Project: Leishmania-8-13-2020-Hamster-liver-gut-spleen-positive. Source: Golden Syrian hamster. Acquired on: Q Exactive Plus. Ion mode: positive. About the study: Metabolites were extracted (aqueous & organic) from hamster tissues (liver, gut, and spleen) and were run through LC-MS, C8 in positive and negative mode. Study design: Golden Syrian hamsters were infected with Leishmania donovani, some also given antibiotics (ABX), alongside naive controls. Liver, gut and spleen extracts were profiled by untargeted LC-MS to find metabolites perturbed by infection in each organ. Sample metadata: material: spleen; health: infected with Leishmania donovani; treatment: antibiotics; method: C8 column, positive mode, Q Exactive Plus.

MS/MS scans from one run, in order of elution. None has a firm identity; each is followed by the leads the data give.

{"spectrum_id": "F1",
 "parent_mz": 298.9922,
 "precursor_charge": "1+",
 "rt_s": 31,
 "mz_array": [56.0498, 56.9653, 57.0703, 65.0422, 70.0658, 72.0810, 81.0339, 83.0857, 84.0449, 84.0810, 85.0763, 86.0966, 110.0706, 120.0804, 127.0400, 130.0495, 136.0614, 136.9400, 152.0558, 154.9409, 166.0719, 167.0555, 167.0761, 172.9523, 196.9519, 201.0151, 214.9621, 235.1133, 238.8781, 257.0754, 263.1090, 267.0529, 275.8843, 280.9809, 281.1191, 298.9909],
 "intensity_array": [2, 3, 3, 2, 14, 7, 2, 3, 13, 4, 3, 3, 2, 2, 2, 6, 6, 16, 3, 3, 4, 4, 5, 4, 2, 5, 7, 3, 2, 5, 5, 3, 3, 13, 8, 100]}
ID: Precursor loses C6H10O5 to 136.9400. By mass alone: 86.0966 C5H12N+, 85.0763 C4H9N2+, 84.0810 C5H10N+, 84.0449 C4H6NO+, 83.0857 C6H11+, 81.0339 C5H5O+, 72.0810 C4H10N+, 70.0658 C4H8N+, 57.0703 C4H9+, 56.0498 C3H6N+.

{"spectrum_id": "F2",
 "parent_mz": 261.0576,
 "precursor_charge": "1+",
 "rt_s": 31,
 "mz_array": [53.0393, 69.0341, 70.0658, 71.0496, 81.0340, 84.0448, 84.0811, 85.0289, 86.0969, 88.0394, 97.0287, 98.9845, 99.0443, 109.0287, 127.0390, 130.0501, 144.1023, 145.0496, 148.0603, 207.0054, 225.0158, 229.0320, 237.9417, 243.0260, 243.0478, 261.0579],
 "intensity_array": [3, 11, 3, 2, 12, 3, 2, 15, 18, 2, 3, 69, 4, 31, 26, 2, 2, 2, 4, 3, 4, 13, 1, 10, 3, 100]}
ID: Precursor loses CH4O to 229.0320. By mass alone: 85.0289 C4H5O2+, 81.0340 C5H5O+, 69.0341 C4H5O+.

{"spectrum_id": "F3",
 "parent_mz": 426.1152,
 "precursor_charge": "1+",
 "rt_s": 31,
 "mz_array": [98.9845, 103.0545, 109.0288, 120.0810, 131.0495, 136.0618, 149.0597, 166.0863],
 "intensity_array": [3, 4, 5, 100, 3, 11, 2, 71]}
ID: Tentative formulas, best first: C20H21NNaO8+ (92% of fragment height). The first would be C20H21NO8 as [M+Na]+. Under C20H21NNaO8+: main product ions: 166.0863 C9H12NO2+, 136.0618 C4H10NO4+, 120.0810 C8H10N+, 109.0288 C6H5O2+, 103.0545 C8H7+.

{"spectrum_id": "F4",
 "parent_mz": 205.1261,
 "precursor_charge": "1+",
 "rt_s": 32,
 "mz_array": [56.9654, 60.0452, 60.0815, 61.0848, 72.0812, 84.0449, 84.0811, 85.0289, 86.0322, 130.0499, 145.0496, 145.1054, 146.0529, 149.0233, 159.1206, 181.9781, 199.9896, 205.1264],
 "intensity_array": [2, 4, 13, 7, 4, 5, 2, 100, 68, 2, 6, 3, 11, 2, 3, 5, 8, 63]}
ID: Ion formula C9H18NO4+; adduct and structure open. Likely class: Carboxylic acids and derivatives. The selected precursor is its M+1 isotope peak. Estimated probability 0.98.

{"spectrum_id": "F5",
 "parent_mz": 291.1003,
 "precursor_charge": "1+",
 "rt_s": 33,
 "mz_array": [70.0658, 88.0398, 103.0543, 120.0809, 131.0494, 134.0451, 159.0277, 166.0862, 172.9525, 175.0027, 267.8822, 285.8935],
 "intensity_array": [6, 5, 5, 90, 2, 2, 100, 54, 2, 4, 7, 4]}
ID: By mass alone: 120.0809 C8H10N+, 103.0543 C8H7+, 88.0398 C3H6NO2+, 70.0658 C4H8N+. Tentative formulas, best first: C11H19N2O5S+ (78% of fragment height).

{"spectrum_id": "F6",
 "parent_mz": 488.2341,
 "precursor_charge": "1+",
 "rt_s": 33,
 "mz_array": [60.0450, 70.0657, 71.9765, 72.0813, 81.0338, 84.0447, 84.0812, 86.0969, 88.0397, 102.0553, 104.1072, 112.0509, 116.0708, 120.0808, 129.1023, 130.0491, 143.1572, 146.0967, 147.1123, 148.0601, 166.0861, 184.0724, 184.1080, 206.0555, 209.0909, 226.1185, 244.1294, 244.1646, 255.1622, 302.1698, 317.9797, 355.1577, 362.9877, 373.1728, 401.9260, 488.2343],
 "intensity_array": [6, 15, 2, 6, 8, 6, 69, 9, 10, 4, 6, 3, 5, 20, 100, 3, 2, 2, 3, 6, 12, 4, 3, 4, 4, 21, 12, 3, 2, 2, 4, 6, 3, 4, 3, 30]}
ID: [M+H]+ of C20H33N5O9; probably Ac-SDKP, CC(=O)NC(CO)C(=O)NC(CC(=O)O)C(=O)NC(CCCCN)C(=O)N1CCCC1C(=O)O or a near isomer. Likely class: Polypeptides. Estimated probability 0.72.
Fragment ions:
- 60.0450 = C2H6NO+
- 70.0657 = C4H8N+
- 72.0813 = C4H10N+
- 81.0338 = C5H5O+
- 84.0447 = C4H6NO+
- 84.0812 = C5H10N+
- 86.0969 = C5H12N+
- 88.0397 = C3H6NO2+
- 102.0553 = C4H8NO2+
- 104.1072 = C5H14NO+
- 116.0708 = C5H10NO2+
- 120.0808 = C8H10N+
- 129.1023 = C6H13N2O+
- 148.0601 = C5H10NO4+
- 166.0861 = C9H12NO2+
- 184.0724 = C7H10N3O3+
- 206.0555 = C9H8N3O3+
- 226.1185 = C10H16N3O3+
- 244.1294 = C10H18N3O4+
- 488.2343 = C20H34N5O9+ precursor
Possible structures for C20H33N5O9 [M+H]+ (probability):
- Ac-SDKP, CC(=O)NC(CO)C(=O)NC(CC(=O)O)C(=O)NC(CCCCN)C(=O)N1CCCC1C(=O)O, p=0.72
- other, p=0.28

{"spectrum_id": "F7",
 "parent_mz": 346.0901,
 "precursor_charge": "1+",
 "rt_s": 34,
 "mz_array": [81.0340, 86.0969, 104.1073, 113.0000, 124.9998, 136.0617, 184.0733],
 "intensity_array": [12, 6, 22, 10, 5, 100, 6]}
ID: [M+H]+ of C11H16N5O6P; best candidate, uncertain: COP(=O)(O)OC1CC(n2cnc3c(N)ncnc32)OC1CO. Estimated probability 0.68.
Fragment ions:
- 81.0340 = C5H5O+
- 86.0969 = C5H12N+
- 104.1073 = C5H14NO+
- 113.0000 = CH6O4P+
- 124.9998 = C2H6O4P+
Possible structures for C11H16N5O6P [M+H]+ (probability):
- COP(=O)(O)OC1CC(n2cnc3c(N)ncnc32)OC1CO, p=0.68
- other, p=0.32

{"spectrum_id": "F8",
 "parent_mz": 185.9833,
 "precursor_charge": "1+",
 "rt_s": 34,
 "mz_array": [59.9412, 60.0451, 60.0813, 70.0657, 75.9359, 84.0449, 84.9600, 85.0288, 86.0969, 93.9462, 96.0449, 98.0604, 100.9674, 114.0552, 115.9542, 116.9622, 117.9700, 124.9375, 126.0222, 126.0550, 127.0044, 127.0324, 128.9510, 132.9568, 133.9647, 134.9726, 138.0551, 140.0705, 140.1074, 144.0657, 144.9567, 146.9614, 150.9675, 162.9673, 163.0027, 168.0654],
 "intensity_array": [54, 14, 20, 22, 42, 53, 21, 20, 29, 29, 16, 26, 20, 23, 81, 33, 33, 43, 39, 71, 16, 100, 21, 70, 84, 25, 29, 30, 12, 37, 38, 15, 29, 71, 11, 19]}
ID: Reads as inorganic or metal-containing ion. A better scan would help confirm this. Estimated probability 0.78.
